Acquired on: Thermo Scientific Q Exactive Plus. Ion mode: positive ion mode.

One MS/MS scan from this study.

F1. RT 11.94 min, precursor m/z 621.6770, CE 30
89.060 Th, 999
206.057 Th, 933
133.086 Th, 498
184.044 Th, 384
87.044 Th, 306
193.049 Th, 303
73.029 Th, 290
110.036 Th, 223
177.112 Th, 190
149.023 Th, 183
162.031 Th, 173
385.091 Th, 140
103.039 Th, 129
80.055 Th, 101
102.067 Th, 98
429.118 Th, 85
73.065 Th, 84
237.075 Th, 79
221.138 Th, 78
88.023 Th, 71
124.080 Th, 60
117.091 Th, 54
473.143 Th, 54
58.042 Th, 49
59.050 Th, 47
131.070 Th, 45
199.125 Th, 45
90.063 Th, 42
By mass alone: 117.091 C6H13O2+, 103.039 C4H7O3+, 89.060 C4H9O2+, 87.044 C4H7O2+, 73.065 C4H9O+, 73.029 C3H5O2+. The spectrum may be mixed.
